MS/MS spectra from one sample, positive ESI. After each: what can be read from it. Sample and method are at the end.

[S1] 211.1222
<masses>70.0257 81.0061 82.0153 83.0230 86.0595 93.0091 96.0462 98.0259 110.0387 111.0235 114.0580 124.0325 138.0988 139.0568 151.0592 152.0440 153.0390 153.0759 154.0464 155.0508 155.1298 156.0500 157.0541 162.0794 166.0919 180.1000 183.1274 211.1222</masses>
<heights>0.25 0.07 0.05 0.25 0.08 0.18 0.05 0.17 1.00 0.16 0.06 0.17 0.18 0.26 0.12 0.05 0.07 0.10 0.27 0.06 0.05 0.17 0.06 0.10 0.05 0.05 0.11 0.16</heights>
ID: Precursor loses CO to 183.1274. No confident formula. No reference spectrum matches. RT 236 s.

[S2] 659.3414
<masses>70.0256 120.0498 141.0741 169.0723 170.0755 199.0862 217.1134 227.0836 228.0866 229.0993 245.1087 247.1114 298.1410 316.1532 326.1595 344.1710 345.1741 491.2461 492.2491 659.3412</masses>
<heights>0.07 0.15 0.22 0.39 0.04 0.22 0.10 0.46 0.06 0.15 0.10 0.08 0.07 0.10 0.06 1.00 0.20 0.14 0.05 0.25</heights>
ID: Ion formula probably C32H47N6O9+. The call may need more than this one scan. RT 175 s.
Peak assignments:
- 169.0723 C6H9N4O2+
- 199.0862 C12H11N2O+
- 245.1087 C5H17N4O7+
- 247.1114 C18H15O+
- 491.2461 C19H35N6O9+
- 659.3412 precursor
Chance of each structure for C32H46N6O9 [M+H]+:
- CC(N)C(=O)N1CCCC1C(=O)NC(Cc1ccccc1)C(=O)N1CCCC1C(=O)NC(CCC(=O)O)C(=O)NC(C(=O)O)C(C)C (in silico): 0.15
- none of these: 0.85

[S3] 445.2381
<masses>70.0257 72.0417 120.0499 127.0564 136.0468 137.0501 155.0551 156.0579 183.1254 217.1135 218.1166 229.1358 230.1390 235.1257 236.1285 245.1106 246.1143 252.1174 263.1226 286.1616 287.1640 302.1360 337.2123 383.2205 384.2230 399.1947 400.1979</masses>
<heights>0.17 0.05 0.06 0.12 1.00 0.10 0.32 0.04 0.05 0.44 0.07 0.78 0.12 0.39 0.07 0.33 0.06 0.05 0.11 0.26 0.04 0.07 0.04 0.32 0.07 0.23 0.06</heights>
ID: Probably not a sample metabolite as such: magnesium adduct ion, MgC17H38N2O8Na+. RT 200 s.

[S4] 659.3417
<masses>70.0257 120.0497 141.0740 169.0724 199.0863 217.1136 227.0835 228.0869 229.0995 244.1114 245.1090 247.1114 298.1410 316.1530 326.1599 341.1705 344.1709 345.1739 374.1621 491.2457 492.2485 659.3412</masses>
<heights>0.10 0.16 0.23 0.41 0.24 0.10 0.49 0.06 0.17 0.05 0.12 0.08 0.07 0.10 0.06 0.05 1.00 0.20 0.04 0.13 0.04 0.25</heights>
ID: Ion formula probably C32H47N6O9+. The call may need more than this one scan. RT 177 s.
Peak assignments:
- 169.0724 C6H9N4O2+
- 199.0863 C12H11N2O+
- 244.1114 C18H14N+
- 245.1090 C5H17N4O7+
- 247.1114 C18H15O+
- 491.2457 C19H35N6O9+
- 659.3412 precursor
Chance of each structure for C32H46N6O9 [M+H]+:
- CC(N)C(=O)N1CCCC1C(=O)NC(Cc1ccccc1)C(=O)N1CCCC1C(=O)NC(CCC(=O)O)C(=O)NC(C(=O)O)C(C)C (in silico): 0.15
- none of these: 0.85

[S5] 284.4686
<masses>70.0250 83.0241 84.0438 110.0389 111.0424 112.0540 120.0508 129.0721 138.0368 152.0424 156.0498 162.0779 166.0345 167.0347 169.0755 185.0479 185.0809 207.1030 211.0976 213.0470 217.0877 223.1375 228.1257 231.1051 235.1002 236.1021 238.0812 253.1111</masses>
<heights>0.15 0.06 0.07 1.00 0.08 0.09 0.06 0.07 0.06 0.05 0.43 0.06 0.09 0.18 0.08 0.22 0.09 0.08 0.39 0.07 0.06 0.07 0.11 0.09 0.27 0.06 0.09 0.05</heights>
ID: Fragments with one fitting formula: 84.0438 C4H6NO+, 83.0241 C3H3N2O+. No confident formula. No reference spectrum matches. RT 233 s.

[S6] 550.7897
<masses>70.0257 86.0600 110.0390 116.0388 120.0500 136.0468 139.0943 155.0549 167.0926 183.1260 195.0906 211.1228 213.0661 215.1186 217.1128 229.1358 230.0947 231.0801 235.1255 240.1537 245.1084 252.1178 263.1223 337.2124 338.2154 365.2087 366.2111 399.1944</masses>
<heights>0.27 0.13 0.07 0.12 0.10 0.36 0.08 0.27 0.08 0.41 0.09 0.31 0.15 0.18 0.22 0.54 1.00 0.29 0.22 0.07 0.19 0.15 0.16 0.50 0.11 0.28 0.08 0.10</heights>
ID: Fragments with one fitting formula: 86.0600 C4H8NO+. No confident formula. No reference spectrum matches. RT 195 s.

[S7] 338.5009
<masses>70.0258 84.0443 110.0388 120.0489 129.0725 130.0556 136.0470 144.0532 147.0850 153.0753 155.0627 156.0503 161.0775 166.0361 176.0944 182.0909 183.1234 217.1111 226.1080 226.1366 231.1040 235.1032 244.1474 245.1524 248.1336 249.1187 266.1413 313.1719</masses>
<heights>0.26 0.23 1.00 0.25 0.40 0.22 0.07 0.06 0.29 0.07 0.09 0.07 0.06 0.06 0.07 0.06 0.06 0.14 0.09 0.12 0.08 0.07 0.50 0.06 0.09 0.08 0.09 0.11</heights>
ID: Fragments with one fitting formula: 84.0443 C4H6NO+. Commonly read as 84.0443 (glutamate or glutamine fragment), though other structures fit. No confident formula. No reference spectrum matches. RT 231 s.

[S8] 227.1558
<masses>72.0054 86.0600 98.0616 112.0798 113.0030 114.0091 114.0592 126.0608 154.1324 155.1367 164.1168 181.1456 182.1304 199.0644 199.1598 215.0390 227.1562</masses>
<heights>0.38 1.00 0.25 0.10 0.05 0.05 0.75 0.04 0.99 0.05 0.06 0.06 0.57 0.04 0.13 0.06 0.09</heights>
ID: Precursor loses CO to 199.1598. No confident formula. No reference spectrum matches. RT 198 s.

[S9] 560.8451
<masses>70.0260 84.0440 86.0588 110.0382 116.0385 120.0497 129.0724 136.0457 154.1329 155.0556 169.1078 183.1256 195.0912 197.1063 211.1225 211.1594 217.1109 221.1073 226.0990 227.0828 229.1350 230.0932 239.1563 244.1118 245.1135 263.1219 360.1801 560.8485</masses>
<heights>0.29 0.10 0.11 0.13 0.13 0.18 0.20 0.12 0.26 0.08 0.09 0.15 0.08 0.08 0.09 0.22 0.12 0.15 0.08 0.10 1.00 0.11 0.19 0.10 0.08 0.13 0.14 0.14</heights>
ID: Fragments with one fitting formula: 169.1078 C7H13N4O+, 84.0440 C4H6NO+. No confident formula. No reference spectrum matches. RT 229 s.

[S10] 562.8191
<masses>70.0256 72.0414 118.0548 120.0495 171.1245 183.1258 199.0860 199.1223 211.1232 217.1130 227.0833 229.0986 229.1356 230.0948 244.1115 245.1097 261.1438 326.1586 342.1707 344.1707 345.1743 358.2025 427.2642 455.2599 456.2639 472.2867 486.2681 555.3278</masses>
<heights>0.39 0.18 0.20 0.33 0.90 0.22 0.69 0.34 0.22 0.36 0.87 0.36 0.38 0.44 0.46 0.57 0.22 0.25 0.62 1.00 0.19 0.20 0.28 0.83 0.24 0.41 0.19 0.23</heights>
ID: No confident formula. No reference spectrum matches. RT 203 s.

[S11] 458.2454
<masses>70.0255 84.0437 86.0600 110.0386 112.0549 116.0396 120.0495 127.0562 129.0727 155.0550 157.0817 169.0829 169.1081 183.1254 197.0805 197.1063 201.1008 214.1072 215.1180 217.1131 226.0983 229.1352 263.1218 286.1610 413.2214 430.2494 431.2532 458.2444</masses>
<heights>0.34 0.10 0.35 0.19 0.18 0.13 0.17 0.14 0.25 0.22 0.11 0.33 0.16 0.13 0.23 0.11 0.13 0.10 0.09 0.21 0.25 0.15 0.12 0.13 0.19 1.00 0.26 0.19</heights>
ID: Precursor loses CO to 430.2494, CH3NO to 413.2214. Fragments with one fitting formula: 169.1081 C7H13N4O+, 86.0600 C4H8NO+, 84.0437 C4H6NO+. No confident formula. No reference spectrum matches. RT 171 s.

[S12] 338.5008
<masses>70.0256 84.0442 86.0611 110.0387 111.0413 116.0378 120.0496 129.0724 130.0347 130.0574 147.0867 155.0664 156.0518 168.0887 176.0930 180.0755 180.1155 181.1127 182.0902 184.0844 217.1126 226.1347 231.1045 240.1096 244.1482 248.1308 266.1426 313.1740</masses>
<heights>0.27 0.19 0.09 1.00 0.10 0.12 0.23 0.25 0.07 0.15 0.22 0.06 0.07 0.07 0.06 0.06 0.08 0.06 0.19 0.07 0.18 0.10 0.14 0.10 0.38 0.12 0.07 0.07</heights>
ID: Fragments with one fitting formula: 84.0442 C4H6NO+. Commonly read as 84.0442 (glutamate or glutamine fragment), though other structures fit. No confident formula. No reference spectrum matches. RT 235 s.

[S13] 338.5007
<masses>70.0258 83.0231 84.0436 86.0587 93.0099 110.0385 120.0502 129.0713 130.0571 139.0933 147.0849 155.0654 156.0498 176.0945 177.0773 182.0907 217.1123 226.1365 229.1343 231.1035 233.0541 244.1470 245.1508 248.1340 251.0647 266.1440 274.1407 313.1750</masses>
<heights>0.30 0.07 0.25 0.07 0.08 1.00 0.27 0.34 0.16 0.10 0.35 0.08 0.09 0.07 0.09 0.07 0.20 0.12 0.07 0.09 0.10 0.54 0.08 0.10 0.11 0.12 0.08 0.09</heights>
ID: No confident formula. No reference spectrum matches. RT 233 s.

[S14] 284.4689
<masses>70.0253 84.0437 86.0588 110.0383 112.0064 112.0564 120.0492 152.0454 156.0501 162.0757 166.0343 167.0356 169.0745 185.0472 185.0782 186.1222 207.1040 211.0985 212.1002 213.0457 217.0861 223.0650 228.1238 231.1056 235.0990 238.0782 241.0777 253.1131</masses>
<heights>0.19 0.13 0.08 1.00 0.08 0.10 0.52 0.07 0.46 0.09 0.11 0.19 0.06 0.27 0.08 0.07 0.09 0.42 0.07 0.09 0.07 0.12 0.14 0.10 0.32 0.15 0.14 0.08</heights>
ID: Fragments with one fitting formula: 84.0437 C4H6NO+. No confident formula. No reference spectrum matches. RT 234 s.

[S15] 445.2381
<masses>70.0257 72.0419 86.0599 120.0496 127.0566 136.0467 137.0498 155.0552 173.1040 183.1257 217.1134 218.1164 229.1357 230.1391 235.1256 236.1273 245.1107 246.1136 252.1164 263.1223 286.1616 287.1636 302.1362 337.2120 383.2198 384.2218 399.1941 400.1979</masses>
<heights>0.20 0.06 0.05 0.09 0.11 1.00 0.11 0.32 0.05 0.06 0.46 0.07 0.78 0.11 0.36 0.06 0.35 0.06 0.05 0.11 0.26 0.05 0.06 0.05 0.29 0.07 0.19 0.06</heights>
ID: Probably not a sample metabolite as such: magnesium adduct ion, MgC17H38N2O8Na+. RT 202 s.

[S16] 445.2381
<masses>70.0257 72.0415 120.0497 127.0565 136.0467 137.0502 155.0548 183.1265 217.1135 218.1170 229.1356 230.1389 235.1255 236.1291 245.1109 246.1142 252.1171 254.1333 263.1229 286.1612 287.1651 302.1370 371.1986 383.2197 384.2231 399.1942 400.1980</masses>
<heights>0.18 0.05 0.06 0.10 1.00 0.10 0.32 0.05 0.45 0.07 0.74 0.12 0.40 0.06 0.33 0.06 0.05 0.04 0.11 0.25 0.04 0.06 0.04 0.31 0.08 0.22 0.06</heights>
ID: Probably not a sample metabolite as such: magnesium adduct ion, MgC17H38N2O8Na+. RT 199 s.

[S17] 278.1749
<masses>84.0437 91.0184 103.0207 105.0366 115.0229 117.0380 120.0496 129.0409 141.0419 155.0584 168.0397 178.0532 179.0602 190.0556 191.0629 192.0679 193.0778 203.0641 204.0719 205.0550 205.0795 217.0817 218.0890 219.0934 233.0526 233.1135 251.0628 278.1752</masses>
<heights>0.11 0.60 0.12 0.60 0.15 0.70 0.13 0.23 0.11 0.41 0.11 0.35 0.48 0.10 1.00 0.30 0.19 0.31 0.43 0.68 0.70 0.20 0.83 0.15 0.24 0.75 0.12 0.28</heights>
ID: Fragments with one fitting formula: 84.0437 C4H6NO+. No confident formula. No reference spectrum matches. RT 230 s.

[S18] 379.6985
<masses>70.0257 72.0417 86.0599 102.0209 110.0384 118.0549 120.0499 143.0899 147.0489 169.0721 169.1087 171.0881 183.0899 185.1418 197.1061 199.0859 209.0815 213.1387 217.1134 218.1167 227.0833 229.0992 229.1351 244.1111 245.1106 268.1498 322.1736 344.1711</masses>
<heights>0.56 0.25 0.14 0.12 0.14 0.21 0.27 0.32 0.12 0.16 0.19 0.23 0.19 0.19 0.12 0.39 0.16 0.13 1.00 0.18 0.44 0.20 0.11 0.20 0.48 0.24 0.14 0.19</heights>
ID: Fragments with one fitting formula: 86.0599 C4H8NO+. No confident formula. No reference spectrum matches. RT 184 s.

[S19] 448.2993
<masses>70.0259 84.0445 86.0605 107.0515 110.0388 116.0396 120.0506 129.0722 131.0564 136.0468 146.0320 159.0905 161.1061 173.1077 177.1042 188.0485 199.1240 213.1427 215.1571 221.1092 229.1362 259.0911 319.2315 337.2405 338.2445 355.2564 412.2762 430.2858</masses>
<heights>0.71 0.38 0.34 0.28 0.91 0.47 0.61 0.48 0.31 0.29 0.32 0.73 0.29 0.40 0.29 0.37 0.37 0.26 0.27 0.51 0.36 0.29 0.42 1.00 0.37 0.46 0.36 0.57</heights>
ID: Precursor loses 2 H2O to 412.2762. Fragments with one fitting formula: 173.1077 C11H13N2+, 86.0605 C4H8NO+, 84.0445 C4H6NO+. Commonly read as 84.0445 (glutamate or glutamine fragment), though other structures fit. No confident formula. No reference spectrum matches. RT 235 s.

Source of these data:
Species: Paenibacillus
Instrument: impact HD
Preparation in this study: Culture extracts by C18 SPE eluted with methanol; UltiMate 3000 UPLC, Kinetex C18 column (50x2.1 mm), Bruker maXis Impact Q-TOF, ESI positive mode.
Sample metadata: medium: BHI; treatment: coffee extract; time: 48 h; material: bacterial culture extract
Title: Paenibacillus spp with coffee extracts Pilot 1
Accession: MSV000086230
